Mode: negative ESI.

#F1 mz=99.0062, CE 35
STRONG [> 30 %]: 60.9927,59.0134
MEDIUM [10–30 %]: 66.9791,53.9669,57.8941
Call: Reads as salt cluster ion (C2H4O3Na-). A better scan would help confirm this. The spectrum may be mixed. RT 490 s.

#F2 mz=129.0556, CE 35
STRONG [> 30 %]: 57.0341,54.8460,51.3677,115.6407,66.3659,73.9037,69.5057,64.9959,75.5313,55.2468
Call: Ion formula probably C6H9O3-. Much of the strong signal is not assigned to this ion. RT 485 s.

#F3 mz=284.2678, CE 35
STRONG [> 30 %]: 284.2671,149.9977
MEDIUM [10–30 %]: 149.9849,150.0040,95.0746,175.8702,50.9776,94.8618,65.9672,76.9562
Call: Ion formula probably C18H35O2-. What was isolated is the M+1 isotope of that ion. RT 482 s.

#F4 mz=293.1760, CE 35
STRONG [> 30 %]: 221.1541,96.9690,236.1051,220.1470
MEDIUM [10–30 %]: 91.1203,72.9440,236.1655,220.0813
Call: Ion formula C17H25O4-; adduct and structure open. A better scan would help confirm this. RT 478 s.

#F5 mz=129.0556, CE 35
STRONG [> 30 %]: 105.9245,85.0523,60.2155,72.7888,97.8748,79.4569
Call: Ion formula probably C6H9O3-. A better scan would help confirm this. Much of the strong signal is not assigned to this ion. RT 490 s.

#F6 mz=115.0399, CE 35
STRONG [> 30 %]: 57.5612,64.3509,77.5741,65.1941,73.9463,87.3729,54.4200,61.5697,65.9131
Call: Ion formula probably C5H7O3-. A better scan would help confirm this. Much of the strong signal is not assigned to this ion. The spectrum may be mixed. RT 480 s.

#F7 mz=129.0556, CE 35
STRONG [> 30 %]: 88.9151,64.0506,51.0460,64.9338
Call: Ion formula C6H9O3-; adduct and structure open. A better scan would help confirm this. Much of the strong signal is not assigned to this ion. RT 474 s.

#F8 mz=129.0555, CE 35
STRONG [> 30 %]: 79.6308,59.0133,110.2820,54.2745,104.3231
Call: Ion formula probably C6H9O3-. A better scan would help confirm this. Much of the strong signal is not assigned to this ion. RT 480 s.

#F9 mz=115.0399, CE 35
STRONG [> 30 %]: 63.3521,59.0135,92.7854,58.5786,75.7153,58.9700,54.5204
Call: Ion formula C5H7O3-; adduct and structure open. A better scan would help confirm this. Much of the strong signal is not assigned to this ion. The spectrum may be mixed. RT 484 s.

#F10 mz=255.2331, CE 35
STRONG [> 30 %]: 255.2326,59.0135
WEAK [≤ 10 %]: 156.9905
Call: C16H31O2-; most likely C16H32O2 as [M-H]-. No structure assigned. RT 491 s.
Candidates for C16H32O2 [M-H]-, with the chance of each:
Palmitic acid, CCCCCCCCCCCCCCCC(=O)O 35%
Tetradecyl acetate, CCCCCCCCCCCCCCOC(C)=O 11%
none of these 54%

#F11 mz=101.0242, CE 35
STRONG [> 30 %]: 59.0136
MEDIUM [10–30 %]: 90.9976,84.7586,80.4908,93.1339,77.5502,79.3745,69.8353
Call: Ion formula C4H5O3-; adduct and structure open. A better scan would help confirm this. Much of the strong signal is not assigned to this ion. RT 488 s.

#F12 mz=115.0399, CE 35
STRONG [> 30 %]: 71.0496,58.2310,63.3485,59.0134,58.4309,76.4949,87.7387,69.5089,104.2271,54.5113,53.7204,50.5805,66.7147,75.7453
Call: C5H7O3-; most likely C5H8O3 as [M-H]-. No structure assigned. Much of the strong signal is not assigned to this ion. The spectrum may be mixed. RT 474 s.

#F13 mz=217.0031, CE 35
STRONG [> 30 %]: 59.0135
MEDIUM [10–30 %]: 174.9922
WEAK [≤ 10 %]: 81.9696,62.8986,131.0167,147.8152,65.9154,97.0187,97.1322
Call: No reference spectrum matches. Tentative formulas, best first: C4H11O6P2- (42% of fragment height). Losses from the precursor: C2H2O to 174.9922. RT 477 s.

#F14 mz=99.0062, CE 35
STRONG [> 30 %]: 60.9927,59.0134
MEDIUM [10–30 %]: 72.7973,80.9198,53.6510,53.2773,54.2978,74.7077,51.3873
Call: Reads as salt cluster ion (C2H4O3Na-). A better scan would help confirm this. The spectrum may be mixed. RT 479 s.

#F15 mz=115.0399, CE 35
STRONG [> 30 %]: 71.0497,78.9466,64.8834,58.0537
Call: Ion formula C5H7O3-; adduct and structure open. A better scan would help confirm this. Much of the strong signal is not assigned to this ion. The spectrum may be mixed. RT 490 s.

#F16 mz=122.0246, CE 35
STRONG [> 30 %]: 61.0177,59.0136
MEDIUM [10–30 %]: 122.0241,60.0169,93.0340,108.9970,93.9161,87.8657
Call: Ion formula C6H4NO2-; adduct and structure open. A better scan would help confirm this. RT 481 s.

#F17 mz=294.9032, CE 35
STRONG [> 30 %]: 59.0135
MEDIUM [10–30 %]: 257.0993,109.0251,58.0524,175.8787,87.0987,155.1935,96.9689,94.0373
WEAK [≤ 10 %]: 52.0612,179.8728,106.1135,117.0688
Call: Reads as salt cluster ion (C4H6O8ClK2-). A better scan would help confirm this. RT 490 s.

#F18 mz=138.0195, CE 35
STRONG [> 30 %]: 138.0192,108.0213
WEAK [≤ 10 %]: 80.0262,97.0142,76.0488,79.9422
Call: C6H4NO3-; most likely C6H5NO3 as [M-H]-. No structure assigned. RT 475 s.

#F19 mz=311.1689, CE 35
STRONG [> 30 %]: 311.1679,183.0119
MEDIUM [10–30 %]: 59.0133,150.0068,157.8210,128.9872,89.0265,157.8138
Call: C17H27O3S-; most likely C17H28O3S as [M-H]-. No structure assigned. Likely class: Benzene and substituted derivatives. A better scan would help confirm this. RT 475 s.
Candidates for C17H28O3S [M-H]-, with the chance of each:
4-undecan-3-ylbenzenesulfonic acid, CCCCCCCCC(CC)c1ccc(S(=O)(=O)O)cc1 5%
C11-LAS, CCCCCCC(CCCC)c1ccc(S(=O)(=O)O)cc1 5%
4-undecan-4-ylbenzenesulfonic acid, CCCCCCCC(CCC)c1ccc(S(=O)(=O)O)cc1 (in silico) 3%
4-undecylbenzenesulfonic acid, CCCCCCCCCCCc1ccc(S(=O)(=O)O)cc1 3%
none of these 84%

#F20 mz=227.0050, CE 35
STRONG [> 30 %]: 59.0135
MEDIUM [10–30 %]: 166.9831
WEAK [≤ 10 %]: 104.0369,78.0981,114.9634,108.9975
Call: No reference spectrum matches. Tentative formulas, best first: C6H11O5S2- (42% of fragment height). The spectrum may be mixed. RT 479 s.

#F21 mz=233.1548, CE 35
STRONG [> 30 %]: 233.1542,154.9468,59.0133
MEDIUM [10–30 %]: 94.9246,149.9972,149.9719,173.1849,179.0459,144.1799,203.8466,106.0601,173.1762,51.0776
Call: Ion formula probably C15H21O2-. A better scan would help confirm this. Much of the strong signal is not assigned to this ion. RT 487 s.

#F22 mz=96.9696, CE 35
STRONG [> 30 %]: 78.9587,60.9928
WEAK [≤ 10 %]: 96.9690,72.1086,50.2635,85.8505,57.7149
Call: Ion formula H2O4P-; adduct and structure open. May be an in-source fragment. RT 486 s.

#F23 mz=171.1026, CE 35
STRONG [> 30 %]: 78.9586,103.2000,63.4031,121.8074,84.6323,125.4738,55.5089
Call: Ion formula probably C9H15O3-. A better scan would help confirm this. Much of the strong signal is not assigned to this ion. The spectrum may be mixed. RT 483 s.

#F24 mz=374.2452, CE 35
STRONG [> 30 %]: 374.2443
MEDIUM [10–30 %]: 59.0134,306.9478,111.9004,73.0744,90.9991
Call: Ion formula probably C21H32N3O3-. This ion alone may not settle the call. RT 483 s.

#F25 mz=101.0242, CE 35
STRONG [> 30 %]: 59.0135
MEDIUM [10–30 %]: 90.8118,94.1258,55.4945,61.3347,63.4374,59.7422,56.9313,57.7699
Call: Ion formula C4H5O3-; adduct and structure open. A better scan would help confirm this. Much of the strong signal is not assigned to this ion. RT 483 s.

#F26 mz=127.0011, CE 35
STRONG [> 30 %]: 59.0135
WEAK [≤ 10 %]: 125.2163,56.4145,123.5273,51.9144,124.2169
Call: Ion formula probably C3H4NaO4-. This ion alone may not settle the call. RT 482 s.

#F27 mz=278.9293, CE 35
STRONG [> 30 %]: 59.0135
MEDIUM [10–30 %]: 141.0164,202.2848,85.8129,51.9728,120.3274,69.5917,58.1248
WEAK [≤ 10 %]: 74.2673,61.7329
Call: Reads as salt cluster ion (C4H6O8ClNaK-). A better scan would help confirm this. RT 490 s.

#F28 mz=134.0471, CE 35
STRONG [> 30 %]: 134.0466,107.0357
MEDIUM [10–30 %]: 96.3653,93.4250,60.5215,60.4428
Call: Ion formula C5H4N5-; adduct and structure open. A better scan would help confirm this. RT 476 s.

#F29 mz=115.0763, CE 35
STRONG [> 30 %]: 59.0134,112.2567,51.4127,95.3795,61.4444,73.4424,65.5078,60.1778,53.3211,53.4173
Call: Ion formula C6H11O2-; adduct and structure open. A better scan would help confirm this. Much of the strong signal is not assigned to this ion. The spectrum may be mixed. RT 478 s.

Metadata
Source: Vibrio cholerae
MS platform: Thermo Fusion Orbitrap
Strain: N16961 background
Material: bacterial cells
Method: hilic neg
Dataset: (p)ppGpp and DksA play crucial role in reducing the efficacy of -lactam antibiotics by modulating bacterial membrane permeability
